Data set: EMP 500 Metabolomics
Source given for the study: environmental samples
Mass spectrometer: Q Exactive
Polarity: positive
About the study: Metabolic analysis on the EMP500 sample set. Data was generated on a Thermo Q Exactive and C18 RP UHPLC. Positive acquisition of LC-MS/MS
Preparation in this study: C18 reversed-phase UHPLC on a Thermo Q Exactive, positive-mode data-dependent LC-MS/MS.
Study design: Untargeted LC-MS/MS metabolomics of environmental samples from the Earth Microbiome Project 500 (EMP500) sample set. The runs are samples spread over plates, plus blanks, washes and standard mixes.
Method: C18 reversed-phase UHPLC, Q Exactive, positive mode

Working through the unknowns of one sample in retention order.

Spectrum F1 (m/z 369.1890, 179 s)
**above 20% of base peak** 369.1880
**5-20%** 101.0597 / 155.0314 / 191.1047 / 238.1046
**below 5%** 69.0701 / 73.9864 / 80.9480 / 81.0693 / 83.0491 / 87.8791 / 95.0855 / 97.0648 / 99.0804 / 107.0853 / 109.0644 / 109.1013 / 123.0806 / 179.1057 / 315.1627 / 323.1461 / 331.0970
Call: Small ions: 123.0806 C8H11O+, 109.1013 C8H13+, 107.0853 C8H11+, 101.0597 C5H9O2+, 99.0804 C6H11O+, 97.0648 C6H9O+, 95.0855 C7H11+, 83.0491 C5H7O+, 81.0693 C6H9+, 69.0701 C5H9+. Ranked ion formulas (unconfirmed): C17H30NaO7+, score 0.09. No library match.

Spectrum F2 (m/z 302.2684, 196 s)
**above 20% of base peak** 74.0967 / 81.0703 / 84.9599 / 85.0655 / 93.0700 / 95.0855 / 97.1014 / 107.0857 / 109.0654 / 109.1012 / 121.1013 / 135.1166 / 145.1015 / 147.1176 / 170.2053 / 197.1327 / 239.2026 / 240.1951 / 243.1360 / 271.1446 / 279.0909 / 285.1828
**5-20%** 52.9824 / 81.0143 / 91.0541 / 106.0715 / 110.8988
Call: Ion formula probably C17H36NO3+. A better scan would help confirm this. (p = 0.87).
Peak formulas, by exact mass: m/z 74.0967 C4H12N+; m/z 81.0703 C6H9+; m/z 85.0655 C5H9O+; m/z 91.0541 C7H7+; m/z 93.0700 C7H9+; m/z 95.0855 C7H11+; m/z 97.1014 C7H13+; m/z 107.0857 C8H11+; m/z 109.0654 C7H9O+; m/z 109.1012 C8H13+; m/z 121.1013 C9H13+; m/z 135.1166 C10H15+; m/z 145.1015 C11H13+; m/z 147.1176 C11H15+; m/z 240.1951 C14H26NO2+ (loss of C3H10O)

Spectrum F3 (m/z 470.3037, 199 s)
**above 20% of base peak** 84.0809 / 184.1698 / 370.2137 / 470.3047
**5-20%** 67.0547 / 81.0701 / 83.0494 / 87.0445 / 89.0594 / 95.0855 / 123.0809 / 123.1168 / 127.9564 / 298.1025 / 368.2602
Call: Small ions: 123.1168 C9H15+, 123.0809 C8H11O+, 95.0855 C7H11+, 89.0594 C4H9O2+, 87.0445 C4H7O2+, 84.0809 C5H10N+, 83.0494 C5H7O+, 81.0701 C6H9+, 67.0547 C5H7+. Ranked ion formulas (unconfirmed): C25H45NO5P+, score 0.22. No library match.
